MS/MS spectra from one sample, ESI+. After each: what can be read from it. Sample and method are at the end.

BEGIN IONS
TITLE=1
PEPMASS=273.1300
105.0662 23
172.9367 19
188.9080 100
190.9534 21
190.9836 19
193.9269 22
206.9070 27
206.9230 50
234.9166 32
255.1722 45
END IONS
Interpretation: Unknown. Eluted at 4.2 min.

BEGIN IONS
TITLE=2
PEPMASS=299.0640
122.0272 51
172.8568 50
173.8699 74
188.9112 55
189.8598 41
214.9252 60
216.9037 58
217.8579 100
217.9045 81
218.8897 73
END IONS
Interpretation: Likely inorganic or metal-containing ion. (p = 0.65). Eluted at 4.2 min.

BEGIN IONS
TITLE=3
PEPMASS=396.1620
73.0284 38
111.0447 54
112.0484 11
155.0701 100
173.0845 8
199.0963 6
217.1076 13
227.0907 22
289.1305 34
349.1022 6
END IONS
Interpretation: No annotation. Eluted at 4.3 min.

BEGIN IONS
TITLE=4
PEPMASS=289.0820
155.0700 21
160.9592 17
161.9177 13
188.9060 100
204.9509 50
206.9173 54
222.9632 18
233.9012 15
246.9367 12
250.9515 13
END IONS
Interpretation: Likely inorganic or metal-containing ion. (p = 0.80). Eluted at 4.3 min.

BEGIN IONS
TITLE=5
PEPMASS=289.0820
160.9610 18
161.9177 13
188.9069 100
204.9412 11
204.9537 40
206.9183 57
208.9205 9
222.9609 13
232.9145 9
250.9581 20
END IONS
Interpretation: Likely inorganic or metal-containing ion. (p = 0.80). Eluted at 4.3 min.

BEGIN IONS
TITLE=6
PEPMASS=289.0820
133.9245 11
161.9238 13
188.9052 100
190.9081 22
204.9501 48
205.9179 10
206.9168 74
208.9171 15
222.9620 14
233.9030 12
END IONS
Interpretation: Likely inorganic or metal-containing ion. (p = 0.80). Eluted at 4.3 min.

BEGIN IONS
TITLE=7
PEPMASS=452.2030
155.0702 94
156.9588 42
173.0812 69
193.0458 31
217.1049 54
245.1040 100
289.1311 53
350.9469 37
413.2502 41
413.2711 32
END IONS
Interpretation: No confident match or formula. Eluted at 4.3 min.

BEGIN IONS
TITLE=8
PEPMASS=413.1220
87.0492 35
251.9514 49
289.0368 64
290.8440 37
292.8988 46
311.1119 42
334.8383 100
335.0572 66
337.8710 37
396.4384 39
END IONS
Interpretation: Ion formula probably C20H22NaO8+. Some main peaks are unassigned, so the spectrum may be mixed. Eluted at 4.3 min.

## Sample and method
Instrument: Xevo TQ MS
Run type: blank
Title: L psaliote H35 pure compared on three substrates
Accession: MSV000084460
